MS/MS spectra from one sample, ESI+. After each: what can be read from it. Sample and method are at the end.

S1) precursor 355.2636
81.070  15 "C6H9+" | 93.070  13 "C7H9+" | 95.085  11 "C7H11+" | 105.070  8 "C8H9+" | 107.085  11 "C8H11+"
109.101  18 "C8H13+" | 119.086  11 "C9H11+" | 121.101  16 | 131.086  9 "C10H11+" | 133.101  10 "C10H13+"
145.101  23 "C11H13+" | 147.117  13 "C11H15+" | 149.114  7 | 149.133  14 "C11H17+" | 159.117  19 "C12H15+"
161.133  19 "C12H17+" | 185.132  10 "C14H17+" | 187.149  6 "C14H19+" | 199.149  13 "C15H19+" | 201.164  9 "C15H21+"
215.179  15 "C16H23+" | 227.178  8 | 245.154  11 "C16H21O2+" | 259.171  8 | 309.258  54 "C23H33+ (loss of CH2O2)"
319.244  9 | 337.251  29 | 355.263  100 "C24H35O2+ precursor"
Interpretation: [M+H-2H2O]+ of C24H38O4; best candidate, uncertain: 12-Ketolithocholic acid, CC(CCC(=O)O)C1CCC2C3CCC4CC(O)CCC4(C)C3CC(=O)C12C. Class: Steroids and steroid derivatives. It comes off at 514 s.
Possible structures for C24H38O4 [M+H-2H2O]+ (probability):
  12-Ketolithocholic acid, CC(CCC(=O)O)C1CCC2C3CCC4CC(O)CCC4(C)C3CC(=O)C12C 0.68
  something else 0.32

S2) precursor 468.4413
57.070  7 "C4H9+" | 62.061  24 "C2H8NO+" | 67.055  2 | 71.086  2 | 81.070  5 "C6H9+"
83.086  3 | 84.081  6 "C5H10N+" | 85.065  10 "C5H9O+" | 95.086  3 | 102.091  31 "C5H12NO+"
123.117  7 "C9H15+" | 128.107  2 | 184.169  2 | 311.294  69 "C20H39O2+" | 328.321  11 "C20H42NO2+"
368.352  90 "C23H46NO2+" | 468.441  100 "C29H58NO3+ precursor"
Interpretation: [M+H]+ of C29H57NO3; probably CCCCCCCCCCCCCCCCCC(=O)OCCN1C(C)(C)CC(O)CC1(C)C or a near isomer. Class: Fatty Acyls. It comes off at 481 s.
Possible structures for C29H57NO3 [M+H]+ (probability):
  CCCCCCCCCCCCCCCCCC(=O)OCCN1C(C)(C)CC(O)CC1(C)C 0.72
  something else 0.28

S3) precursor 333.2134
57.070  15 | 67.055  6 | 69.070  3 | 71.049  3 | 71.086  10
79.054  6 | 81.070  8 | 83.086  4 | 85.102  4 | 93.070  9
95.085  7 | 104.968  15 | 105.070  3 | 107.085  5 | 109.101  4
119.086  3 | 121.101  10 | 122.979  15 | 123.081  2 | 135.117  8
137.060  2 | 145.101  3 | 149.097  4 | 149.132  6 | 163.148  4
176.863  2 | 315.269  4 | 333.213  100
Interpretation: By mass alone: 163.148 C12H19+, 149.132 C11H17+, 149.097 C10H13O+, 135.117 C10H15+, 123.081 C8H11O+, 119.086 C9H11+, 109.101 C8H13+, 107.085 C8H11+, 105.070 C8H9+, 95.085 C7H11+, 93.070 C7H9+, 85.102 C6H13+, 83.086 C6H11+, 81.070 C6H9+, 79.054 C6H7+, 71.086 C5H11+, 71.049 C4H7O+, 69.070 C5H9+, 67.055 C5H7+. It comes off at 487 s.

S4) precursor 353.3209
55.055  15 "C4H7+" | 67.055  12 "C5H7+" | 69.070  19 "C5H9+" | 81.070  21 "C6H9+" | 83.086  13 "C6H11+"
95.086  29 "C7H11+" | 97.101  20 "C7H13+" | 105.070  8 "C8H9+" | 107.085  17 "C8H11+" | 109.101  29 "C8H13+"
119.086  8 "C9H11+" | 121.101  10 | 123.116  17 "C9H15+" | 133.101  9 "C10H13+" | 135.117  22 "C10H15+"
147.117  14 "C11H15+" | 149.133  14 "C11H17+" | 159.117  12 "C12H15+" | 161.133  16 "C12H17+" | 163.148  11 "C12H19+"
175.147  12 | 187.148  14 "C14H19+" | 189.164  11 "C14H21+" | 201.163  15 "C15H21+" | 215.179  14 "C16H23+"
255.211  21 "C19H27+ (loss of C7H14)" | 297.258  12 "C22H33+ (loss of C4H8)" | 353.321  100 "C26H41+ precursor"
Interpretation: Tentative composition C26H41+. It comes off at 504 s.

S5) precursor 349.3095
55.055  10 "C4H7+" | 57.070  15 "C4H9+" | 67.055  60 "C5H7+" | 69.070  13 "C5H9+" | 71.086  8 "C5H11+"
79.054  11 "C6H7+" | 81.070  100 "C6H9+" | 83.086  14 "C6H11+" | 93.070  41 "C7H9+" | 95.086  98 "C7H11+"
103.075  29 "C5H11O2+" | 105.070  13 "C8H9+" | 107.085  28 "C8H11+" | 109.101  74 "C8H13+" | 119.086  11 "C9H11+"
121.101  19 | 123.080  25 "C8H11O+" | 123.117  35 "C9H15+" | 135.117  16 "C10H15+" | 137.132  17 "C10H17+"
163.148  9 "C12H19+" | 179.143  96 "C12H19O+" | 293.212  10
Interpretation: Ion formula C23H41O2+; adduct and structure open. Class: Fatty Acyls. It comes off at 510 s.

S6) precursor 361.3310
57.070  70 "C4H9+" | 65.965  7 | 69.070  14 "C5H9+" | 71.086  45 "C5H11+" | 81.070  10 "C6H9+"
85.101  35 "C6H13+" | 89.060  100 | 93.070  16 "C7H9+" | 104.968  47 | 107.070  9 "C4H11O3+"
107.085  11 "C8H11+" | 119.085  11 | 122.979  39 | 133.086  10 | 135.117  10 "C10H15+"
151.096  31 "C6H15O4+"
Interpretation: Tentatively 2-[2-(2-pentadecoxyethoxy)ethoxy]ethanol, CCCCCCCCCCCCCCCOCCOCCOCCO or a related isomer (C21H44O4, [M+H]+). Class: Organooxygen compounds. It comes off at 503 s.
Possible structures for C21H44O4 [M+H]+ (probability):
  2-[2-(2-pentadecoxyethoxy)ethoxy]ethanol, CCCCCCCCCCCCCCCOCCOCCOCCO 0.51
  something else 0.49

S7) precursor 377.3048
69.070  7 "C5H9+" | 81.070  14 "C6H9+" | 83.086  6 "C6H11+" | 93.070  6 "C7H9+" | 95.085  11 "C7H11+"
105.070  6 "C8H9+" | 109.065  5 "C7H9O+" | 109.101  10 "C8H13+" | 115.114  4 | 123.080  22 "C8H11O+"
124.941  5 | 133.101  6 "C10H13+" | 137.096  5 "C9H13O+" | 165.127  13 "C11H17O+" | 177.127  6 "C12H17O+"
179.143  49 "C12H19O+" | 187.149  6 | 191.906  5 | 321.244  7 | 331.264  7 "C22H35O2+ (loss of C2H6O)"
342.680  5 | 351.730  5 | 377.306  100 "C24H41O3+ precursor"
Interpretation: C24H41O3+; most likely C24H40O3 as [M+H]+. No structure assigned. Class: Fatty Acyls. It comes off at 500 s.
Possible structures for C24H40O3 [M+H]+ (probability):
  CCCCCc1oc(C=CCCCCCCCCC(=O)OCC)c(C)c1C (in silico) 0.16
  something else 0.84

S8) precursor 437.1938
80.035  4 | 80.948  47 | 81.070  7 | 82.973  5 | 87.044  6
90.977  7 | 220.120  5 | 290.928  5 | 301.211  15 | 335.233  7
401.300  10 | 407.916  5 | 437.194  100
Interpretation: Ion formula C24H30NaO6+; adduct and structure open. This ion alone may not settle the call. It comes off at 497 s.

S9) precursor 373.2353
67.055  6 "C5H7+" | 81.070  5 "C6H9+" | 83.086  6 "C6H11+" | 85.085  5 | 93.070  9 "C7H9+"
95.086  10 "C7H11+" | 105.070  6 "C8H9+" | 107.085  6 "C8H11+" | 109.101  6 "C8H13+" | 117.070  5 "C9H9+"
119.086  8 "C9H11+" | 121.101  8 | 131.085  7 "C10H11+" | 132.089  5 | 133.102  5 "C10H13+"
135.116  6 "C10H15+" | 146.081  4 | 146.105  5 | 147.117  5 "C11H15+" | 159.117  6 "C12H15+"
173.133  8 "C13H17+" | 182.999  5 | 355.265  11 | 362.876  5 | 373.235  100 "C21H34NaO4+ precursor"
Interpretation: C21H34NaO4+; most likely C21H34O4 as [M+Na]+. No structure assigned. This ion alone may not settle the call. It comes off at 487 s.

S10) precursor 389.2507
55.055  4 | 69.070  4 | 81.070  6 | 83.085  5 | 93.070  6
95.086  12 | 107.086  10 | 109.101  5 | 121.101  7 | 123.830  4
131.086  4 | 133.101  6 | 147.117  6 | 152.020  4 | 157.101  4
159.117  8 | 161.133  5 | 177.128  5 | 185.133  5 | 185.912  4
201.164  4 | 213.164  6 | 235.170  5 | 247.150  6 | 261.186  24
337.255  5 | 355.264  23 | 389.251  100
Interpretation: Mass differences fit H2S to 355.264. By mass alone: 159.117 C12H15+, 157.101 C12H13+, 147.117 C11H15+, 133.101 C10H13+, 131.086 C10H11+, 109.101 C8H13+, 107.086 C8H11+, 95.086 C7H11+, 93.070 C7H9+, 83.085 C6H11+, 81.070 C6H9+, 69.070 C5H9+. It comes off at 488 s.

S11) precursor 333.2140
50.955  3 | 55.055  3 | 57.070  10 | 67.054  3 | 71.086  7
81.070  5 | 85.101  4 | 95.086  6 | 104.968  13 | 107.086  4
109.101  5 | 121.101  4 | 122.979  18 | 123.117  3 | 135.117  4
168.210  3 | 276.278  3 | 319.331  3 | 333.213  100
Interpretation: By mass alone: 135.117 C10H15+, 123.117 C9H15+, 109.101 C8H13+, 107.086 C8H11+, 95.086 C7H11+, 85.101 C6H13+, 81.070 C6H9+, 71.086 C5H11+, 67.054 C5H7+, 57.070 C4H9+, 55.055 C4H7+. It comes off at 510 s.

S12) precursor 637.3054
57.070  64 "C4H9+" | 69.905  5 | 83.049  39 "C5H7O+" | 91.054  5 "C7H7+" | 105.070  4 "C8H9+"
147.117  65 "C11H15+" | 223.903  5 | 227.048  7 | 239.047  18 "C11H12O4P+" | 294.949  5
295.109  7 "C15H20O4P+" | 310.802  5 | 337.024  100 "C11H15O8P2+" | 351.956  5 | 362.363  6
393.086  38 "C15H23O8P2+" | 469.118  20 "C21H27O8P2+" | 525.180  43 "C25H35O8P2+" | 581.243  71 "C29H43O8P2+ (loss of C4H8)" | 637.308  15 "C33H51O8P2+ precursor"
Interpretation: [M+H]+ of C33H50O8P2; best candidate, uncertain: CC(C)(C)c1ccc(OP2(=O)OCC3(CO2)COP(=O)(Oc2ccc(C(C)(C)C)cc2C(C)(C)C)OC3)c(C(C)(C)C)c1. Class: Organic phosphoric acids and derivatives. It comes off at 487 s.
Possible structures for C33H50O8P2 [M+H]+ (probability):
  CC(C)(C)c1ccc(OP2(=O)OCC3(CO2)COP(=O)(Oc2ccc(C(C)(C)C)cc2C(C)(C)C)OC3)c(C(C)(C)C)c1 0.64
  something else 0.36

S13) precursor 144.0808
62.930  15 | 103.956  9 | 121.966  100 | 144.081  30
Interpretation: Likely inorganic or metal-containing ion. It comes off at 495 s.

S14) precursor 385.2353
81.070  11 "C6H9+" | 95.085  10 "C7H11+" | 121.101  13 | 187.148  7 "C14H19+" | 287.126  12 "C15H20NaO4+ (loss of C7H14)"
355.386  7 | 385.234  100 "C22H34NaO4+ precursor"
Interpretation: Tentative composition C22H34NaO4+. It comes off at 514 s.

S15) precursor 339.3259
55.055  32 "C4H7+" | 57.070  100 "C4H9+" | 67.055  27 "C5H7+" | 69.070  84 "C5H9+" | 71.086  97 "C5H11+"
81.070  55 "C6H9+" | 83.086  75 "C6H11+" | 85.101  64 "C6H13+" | 93.070  26 "C7H9+" | 95.086  69 "C7H11+"
97.065  27 "C6H9O+" | 97.101  70 "C7H13+" | 107.086  32 "C8H11+" | 109.101  49 "C8H13+" | 111.080  18 "C7H11O+"
111.117  31 "C8H15+" | 121.101  47 | 123.117  23 "C9H15+" | 125.096  20 "C8H13O+" | 135.117  46 "C10H15+"
139.112  22 "C9H15O+" | 149.132  45 "C11H17+" | 153.127  20 "C10H17O+" | 163.148  26 "C12H19+" | 167.143  16 "C11H19O+"
177.164  24 "C13H21+" | 303.305  36 "C22H39+ (loss of 2 H2O)" | 321.314  21
Interpretation: Tentatively 8-hydroxydocosanoic acid, CCCCCCCCCCCCCCC(O)CCCCCCC(=O)O or a related isomer (C22H44O3, [M+H-H2O]+). Class: Fatty Acyls. It comes off at 498 s.

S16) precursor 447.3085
359.256  14 "C21H36NaO3+ (loss of C4H8O2)" | 361.236  12 "C20H34NaO4+ (loss of C5H10O)" | 387.286  6 "C23H40NaO3+ (loss of C2H4O2)" | 429.297  81 "C25H42NaO4+ (loss of H2O)" | 447.308  100 "C25H44NaO5+ precursor"
Interpretation: Tentative composition C25H44NaO5+. It comes off at 490 s.

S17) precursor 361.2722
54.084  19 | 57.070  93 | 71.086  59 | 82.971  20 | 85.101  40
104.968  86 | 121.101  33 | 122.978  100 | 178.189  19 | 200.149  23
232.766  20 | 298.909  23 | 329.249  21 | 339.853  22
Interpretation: By mass alone: 85.101 C6H13+, 71.086 C5H11+, 57.070 C4H9+. It comes off at 514 s.

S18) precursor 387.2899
55.055  4 "C4H7+" | 57.070  7 "C4H9+" | 67.055  6 "C5H7+" | 69.070  6 "C5H9+" | 71.086  5 "C5H11+"
79.055  3 "C6H7+" | 81.070  8 "C6H9+" | 83.086  3 "C6H11+" | 85.011  11 | 85.101  3 "C6H13+"
87.026  18 | 93.070  6 "C7H9+" | 95.085  9 "C7H11+" | 97.101  5 "C7H13+" | 99.026  7
101.042  4 | 107.085  4 "C8H11+" | 109.101  5 "C8H13+" | 113.042  6 | 121.101  5
127.021  11 | 135.117  3 "C10H15+" | 145.032  3 | 161.132  3 "C12H17+" | 309.261  28
323.275  3 | 369.280  11 "C25H37O2+ (loss of H2O)" | 387.289  100 "C25H39O3+ precursor"
Interpretation: Ion formula C25H39O3+; adduct and structure open. This scan alone may not settle the call. It comes off at 488 s.

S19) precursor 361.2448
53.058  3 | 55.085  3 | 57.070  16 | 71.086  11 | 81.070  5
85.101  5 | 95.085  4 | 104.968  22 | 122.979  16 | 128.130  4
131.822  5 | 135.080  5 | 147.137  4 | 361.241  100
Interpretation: By mass alone: 135.080 C9H11O+, 95.085 C7H11+, 85.101 C6H13+, 81.070 C6H9+, 71.086 C5H11+, 57.070 C4H9+. It comes off at 514 s.

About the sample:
Source given for the study: environmental samples
Mass spectrometer: Q Exactive
Sample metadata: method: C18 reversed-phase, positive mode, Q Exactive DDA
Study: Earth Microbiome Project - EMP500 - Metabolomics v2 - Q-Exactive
